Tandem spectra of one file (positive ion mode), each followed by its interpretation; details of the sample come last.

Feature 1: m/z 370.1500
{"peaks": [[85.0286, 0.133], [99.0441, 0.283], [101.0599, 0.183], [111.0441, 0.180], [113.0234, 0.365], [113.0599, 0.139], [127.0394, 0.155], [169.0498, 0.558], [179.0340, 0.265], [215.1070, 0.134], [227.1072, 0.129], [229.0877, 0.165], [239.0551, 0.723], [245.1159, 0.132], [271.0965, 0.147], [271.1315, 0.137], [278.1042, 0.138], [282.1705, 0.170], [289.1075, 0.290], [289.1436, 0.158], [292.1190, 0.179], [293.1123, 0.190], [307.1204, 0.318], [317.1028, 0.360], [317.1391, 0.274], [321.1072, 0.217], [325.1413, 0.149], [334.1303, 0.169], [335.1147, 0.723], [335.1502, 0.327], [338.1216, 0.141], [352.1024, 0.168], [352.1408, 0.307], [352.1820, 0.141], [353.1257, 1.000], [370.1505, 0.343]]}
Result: Ion formula C17H24NO8+; adduct and structure open. A better scan would help confirm this. (p = 0.98). RT = 3.2 min

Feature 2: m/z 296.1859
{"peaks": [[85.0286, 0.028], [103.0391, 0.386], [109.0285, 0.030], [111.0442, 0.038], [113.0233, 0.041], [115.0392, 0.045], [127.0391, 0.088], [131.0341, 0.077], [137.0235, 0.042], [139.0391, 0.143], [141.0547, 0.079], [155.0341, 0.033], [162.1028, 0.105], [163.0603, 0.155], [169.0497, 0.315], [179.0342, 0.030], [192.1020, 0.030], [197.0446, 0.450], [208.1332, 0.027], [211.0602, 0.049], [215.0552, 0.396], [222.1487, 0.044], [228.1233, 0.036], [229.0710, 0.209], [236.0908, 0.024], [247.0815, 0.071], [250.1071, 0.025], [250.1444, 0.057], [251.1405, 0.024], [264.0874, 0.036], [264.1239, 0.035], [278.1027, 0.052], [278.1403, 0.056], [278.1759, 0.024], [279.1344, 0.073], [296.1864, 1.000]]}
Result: Best ion formula, uncertain: C16H26NO4+. The call may need more than this one scan. RT = 3.2 min

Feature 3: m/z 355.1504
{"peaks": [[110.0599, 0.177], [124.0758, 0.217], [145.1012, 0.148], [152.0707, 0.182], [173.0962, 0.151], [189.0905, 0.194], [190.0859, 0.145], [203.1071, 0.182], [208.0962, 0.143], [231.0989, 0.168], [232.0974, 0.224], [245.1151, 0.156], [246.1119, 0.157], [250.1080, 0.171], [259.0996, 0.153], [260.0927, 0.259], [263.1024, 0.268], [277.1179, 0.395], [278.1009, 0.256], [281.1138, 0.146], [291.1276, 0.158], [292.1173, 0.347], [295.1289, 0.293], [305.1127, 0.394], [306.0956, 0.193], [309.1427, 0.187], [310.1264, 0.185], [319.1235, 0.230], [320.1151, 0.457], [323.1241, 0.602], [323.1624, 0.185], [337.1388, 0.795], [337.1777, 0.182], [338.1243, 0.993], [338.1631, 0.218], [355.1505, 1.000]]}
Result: Best ion formula, uncertain: C16H23N2O7+. (p = 0.88). RT = 3.2 min

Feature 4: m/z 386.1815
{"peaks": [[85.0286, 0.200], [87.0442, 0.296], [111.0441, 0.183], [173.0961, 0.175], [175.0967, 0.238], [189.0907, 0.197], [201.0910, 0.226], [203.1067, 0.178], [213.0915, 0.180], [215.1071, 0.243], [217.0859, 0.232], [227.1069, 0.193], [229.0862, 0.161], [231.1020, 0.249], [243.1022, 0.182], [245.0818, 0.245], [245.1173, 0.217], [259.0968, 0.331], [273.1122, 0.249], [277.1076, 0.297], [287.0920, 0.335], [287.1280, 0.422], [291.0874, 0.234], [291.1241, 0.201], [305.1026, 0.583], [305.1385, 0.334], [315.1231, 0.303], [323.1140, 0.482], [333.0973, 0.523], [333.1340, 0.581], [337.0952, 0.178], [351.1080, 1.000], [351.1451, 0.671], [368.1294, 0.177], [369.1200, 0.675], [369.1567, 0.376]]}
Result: C18H28NO8+; most likely C18H24O8 as [M+NH4]+. No structure assigned. (p = 0.97). RT = 3.3 min

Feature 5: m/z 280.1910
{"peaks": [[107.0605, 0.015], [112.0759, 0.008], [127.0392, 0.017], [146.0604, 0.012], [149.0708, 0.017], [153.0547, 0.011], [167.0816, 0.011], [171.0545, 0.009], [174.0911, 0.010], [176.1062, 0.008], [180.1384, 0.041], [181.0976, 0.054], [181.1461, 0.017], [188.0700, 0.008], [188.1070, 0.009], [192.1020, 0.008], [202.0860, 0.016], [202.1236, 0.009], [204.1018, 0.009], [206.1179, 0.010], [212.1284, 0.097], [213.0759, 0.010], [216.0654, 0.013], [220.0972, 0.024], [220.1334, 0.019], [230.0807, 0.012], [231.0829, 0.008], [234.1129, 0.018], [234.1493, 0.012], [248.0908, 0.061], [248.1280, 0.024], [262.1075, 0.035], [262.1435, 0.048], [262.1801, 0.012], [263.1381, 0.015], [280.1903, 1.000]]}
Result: Best ion formula, uncertain: C16H26NO3+. The call may need more than this one scan. RT = 3.3 min

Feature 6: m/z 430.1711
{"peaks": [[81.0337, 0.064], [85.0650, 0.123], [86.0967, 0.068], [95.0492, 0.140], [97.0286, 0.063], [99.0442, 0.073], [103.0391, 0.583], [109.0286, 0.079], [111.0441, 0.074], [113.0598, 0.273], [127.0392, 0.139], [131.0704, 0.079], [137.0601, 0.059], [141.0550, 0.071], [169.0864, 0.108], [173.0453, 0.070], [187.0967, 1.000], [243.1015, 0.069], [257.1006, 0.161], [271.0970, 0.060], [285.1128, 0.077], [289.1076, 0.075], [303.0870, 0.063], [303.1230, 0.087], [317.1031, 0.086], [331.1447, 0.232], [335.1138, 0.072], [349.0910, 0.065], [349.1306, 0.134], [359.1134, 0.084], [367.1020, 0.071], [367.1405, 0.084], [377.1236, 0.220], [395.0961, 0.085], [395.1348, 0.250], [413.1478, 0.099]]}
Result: C19H28NO10+; most likely C19H24O10 as [M+NH4]+. No structure assigned. A better scan would help confirm this. (p = 0.88). RT = 3.3 min

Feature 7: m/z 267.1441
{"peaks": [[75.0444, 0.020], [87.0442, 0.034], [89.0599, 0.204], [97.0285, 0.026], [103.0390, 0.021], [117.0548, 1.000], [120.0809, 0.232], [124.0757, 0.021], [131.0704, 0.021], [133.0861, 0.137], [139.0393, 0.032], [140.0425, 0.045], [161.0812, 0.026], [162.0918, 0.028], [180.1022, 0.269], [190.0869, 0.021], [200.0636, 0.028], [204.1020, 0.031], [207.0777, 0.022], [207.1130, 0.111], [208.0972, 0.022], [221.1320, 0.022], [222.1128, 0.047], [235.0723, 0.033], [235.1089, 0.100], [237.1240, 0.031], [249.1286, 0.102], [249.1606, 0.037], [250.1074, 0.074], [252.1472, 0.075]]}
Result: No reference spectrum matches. Tentative formulas, best first: C11H23O7+ (35% of fragment height). Small ions: 133.0861 C6H13O3+, 120.0809 C8H10N+, 117.0548 C5H9O3+, 89.0599 C4H9O2+. RT = 3.3 min

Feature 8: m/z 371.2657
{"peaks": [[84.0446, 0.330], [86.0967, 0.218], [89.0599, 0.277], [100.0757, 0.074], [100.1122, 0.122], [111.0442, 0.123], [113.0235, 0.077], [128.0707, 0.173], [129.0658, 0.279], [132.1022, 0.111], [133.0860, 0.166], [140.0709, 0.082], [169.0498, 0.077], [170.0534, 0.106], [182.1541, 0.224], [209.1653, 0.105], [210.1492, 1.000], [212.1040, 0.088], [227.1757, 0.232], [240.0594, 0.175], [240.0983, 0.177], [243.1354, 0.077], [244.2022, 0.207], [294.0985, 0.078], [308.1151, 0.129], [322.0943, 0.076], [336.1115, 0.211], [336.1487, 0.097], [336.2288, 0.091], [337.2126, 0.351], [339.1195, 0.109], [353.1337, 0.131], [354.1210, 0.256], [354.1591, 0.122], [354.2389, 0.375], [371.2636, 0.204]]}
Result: C18H35N4O4+; most likely C18H34N4O4 as [M+H]+. No structure assigned. A better scan would help confirm this. (p = 0.77). RT = 3.3 min.
Chance of each structure for C18H34N4O4 [M+H]+: N'-[6-[(6-amino-6-oxohexanoyl)amino]hexyl]hexanediamide, NC(=O)CCCCC(=O)NCCCCCCNC(=O)CCCCC(N)=O (44%); other (56%)

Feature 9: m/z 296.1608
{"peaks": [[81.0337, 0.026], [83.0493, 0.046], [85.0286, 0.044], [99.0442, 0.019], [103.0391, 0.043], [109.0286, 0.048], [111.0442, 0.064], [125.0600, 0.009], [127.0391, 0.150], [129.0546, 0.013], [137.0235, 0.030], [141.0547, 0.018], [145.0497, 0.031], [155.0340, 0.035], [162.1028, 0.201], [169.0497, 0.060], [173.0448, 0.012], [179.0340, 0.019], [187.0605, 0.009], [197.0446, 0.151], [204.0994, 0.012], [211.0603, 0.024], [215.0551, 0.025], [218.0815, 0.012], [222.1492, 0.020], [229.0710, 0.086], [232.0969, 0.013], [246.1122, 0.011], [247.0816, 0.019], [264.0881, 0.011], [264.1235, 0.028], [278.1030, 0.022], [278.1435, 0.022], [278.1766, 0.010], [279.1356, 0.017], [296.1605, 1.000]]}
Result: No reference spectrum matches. Formula: undetermined. Small ions: 169.0497 C8H9O4+, 162.1028 C9H12N3+, 127.0391 C6H7O3+, 111.0442 C6H7O2+, 109.0286 C6H5O2+. RT = 3.3 min

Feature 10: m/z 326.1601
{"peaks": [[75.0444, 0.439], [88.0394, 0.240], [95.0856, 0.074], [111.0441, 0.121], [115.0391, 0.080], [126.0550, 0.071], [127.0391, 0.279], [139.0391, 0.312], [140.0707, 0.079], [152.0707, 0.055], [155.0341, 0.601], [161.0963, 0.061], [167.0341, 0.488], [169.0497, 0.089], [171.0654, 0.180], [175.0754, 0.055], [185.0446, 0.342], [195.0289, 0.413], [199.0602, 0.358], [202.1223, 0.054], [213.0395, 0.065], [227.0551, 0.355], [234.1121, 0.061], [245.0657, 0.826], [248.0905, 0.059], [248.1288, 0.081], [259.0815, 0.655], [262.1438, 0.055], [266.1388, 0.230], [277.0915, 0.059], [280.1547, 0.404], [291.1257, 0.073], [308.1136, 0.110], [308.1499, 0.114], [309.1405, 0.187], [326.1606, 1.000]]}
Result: Best ion formula, uncertain: C16H24NO6+. (p = 0.88). RT = 3.3 min

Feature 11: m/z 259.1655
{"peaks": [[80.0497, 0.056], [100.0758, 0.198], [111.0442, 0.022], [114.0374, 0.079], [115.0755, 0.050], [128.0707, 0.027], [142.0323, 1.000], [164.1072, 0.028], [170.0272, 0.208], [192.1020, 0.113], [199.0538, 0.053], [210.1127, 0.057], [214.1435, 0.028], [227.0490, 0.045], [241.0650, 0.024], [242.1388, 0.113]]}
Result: Fragments: 242.1388 C12H20NO4+, 210.1127 C11H16NO3+, 192.1020 C11H14NO2+, 115.0755 C6H11O2+, 100.0758 C5H10NO+, 80.0497 C5H6N+. C12H23N2O4+; most likely C12H22N2O4 as [M+H]+. No structure assigned. Much of the strong signal is not assigned to this ion. RT = 3.4 min

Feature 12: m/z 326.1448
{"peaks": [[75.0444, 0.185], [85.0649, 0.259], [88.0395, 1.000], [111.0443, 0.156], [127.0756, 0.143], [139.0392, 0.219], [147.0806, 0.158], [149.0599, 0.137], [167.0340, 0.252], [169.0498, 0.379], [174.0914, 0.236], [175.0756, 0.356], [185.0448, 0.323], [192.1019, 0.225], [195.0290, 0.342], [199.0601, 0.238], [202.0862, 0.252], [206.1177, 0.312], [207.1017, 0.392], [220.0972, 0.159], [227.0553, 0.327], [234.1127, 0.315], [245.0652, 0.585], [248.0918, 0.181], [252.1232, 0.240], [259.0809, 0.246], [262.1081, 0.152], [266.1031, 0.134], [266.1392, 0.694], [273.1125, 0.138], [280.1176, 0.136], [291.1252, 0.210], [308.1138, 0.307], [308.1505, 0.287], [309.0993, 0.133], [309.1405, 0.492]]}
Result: Ion formula C12H24NO9+; adduct and structure open. A better scan would help confirm this. (p = 0.95). RT = 3.4 min

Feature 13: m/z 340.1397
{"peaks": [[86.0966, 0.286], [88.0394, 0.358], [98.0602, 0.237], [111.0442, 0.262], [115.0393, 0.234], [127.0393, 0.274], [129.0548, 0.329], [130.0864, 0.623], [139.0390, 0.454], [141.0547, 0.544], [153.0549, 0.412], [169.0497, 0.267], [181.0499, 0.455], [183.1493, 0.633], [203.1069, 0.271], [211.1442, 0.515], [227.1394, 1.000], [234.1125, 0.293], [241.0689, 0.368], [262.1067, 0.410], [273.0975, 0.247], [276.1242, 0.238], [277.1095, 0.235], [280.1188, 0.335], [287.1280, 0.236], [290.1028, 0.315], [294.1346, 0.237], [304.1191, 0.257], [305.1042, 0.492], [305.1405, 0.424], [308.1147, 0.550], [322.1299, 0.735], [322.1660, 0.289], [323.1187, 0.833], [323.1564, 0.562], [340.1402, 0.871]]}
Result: Peaks explained: 181.0499 C9H9O4+, 141.0547 C7H9O3+, 139.0390 C7H7O3+, 130.0864 C6H12NO2+. Best ion formula, uncertain: C16H22NO7+. (p = 0.57). RT = 3.5 min

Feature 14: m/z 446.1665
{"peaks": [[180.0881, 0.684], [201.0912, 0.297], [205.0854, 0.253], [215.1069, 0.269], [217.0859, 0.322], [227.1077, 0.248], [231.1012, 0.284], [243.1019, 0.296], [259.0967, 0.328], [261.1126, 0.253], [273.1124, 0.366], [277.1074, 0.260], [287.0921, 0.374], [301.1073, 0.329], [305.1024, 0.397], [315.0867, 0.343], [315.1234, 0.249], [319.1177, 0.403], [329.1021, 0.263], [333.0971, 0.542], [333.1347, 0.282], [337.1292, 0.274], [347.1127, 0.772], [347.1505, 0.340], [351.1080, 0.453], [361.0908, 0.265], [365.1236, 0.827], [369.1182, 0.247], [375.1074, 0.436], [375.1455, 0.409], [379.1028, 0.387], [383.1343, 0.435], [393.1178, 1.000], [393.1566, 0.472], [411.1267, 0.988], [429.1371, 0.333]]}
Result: Best ion formula, uncertain: C19H28NO11+. (p = 0.69). RT = 3.5 min

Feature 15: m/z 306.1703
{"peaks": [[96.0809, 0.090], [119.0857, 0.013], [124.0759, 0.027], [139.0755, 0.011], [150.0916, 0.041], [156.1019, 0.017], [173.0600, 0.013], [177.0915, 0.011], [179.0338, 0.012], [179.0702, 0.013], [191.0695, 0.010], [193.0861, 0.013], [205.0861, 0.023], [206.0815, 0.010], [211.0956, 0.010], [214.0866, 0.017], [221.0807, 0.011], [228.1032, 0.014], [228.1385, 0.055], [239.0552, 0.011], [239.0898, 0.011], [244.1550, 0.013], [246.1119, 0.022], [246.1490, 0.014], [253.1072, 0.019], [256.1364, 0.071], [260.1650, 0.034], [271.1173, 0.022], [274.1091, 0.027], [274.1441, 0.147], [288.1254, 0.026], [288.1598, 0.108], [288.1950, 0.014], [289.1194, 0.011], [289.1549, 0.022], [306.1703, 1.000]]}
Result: C17H24NO4+; most likely C17H23NO4 as [M+H]+. No structure assigned. (p = 0.85). RT = 3.5 min

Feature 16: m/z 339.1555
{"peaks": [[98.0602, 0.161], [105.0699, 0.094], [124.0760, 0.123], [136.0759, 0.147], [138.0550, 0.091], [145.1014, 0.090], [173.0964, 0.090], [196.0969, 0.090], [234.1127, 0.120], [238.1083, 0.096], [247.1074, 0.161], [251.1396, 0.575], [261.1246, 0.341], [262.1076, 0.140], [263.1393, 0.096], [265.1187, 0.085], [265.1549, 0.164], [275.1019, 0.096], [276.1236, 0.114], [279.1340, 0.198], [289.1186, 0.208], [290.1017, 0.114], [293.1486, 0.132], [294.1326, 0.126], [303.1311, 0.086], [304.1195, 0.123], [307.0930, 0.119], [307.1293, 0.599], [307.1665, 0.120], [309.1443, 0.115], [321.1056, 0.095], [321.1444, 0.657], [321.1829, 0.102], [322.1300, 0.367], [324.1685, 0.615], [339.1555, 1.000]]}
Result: Ion formula C16H23N2O6+; adduct and structure open. A better scan would help confirm this. (p = 0.94). RT = 3.5 min

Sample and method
Source given for the study: Ocean Environmental Samples
Acquired on: Q Exactive
Method: Q Exactive
Setting: ocean, CCE P2107 cruise
Dataset: 220420 CCEP2107JA EnvMetabOrbi
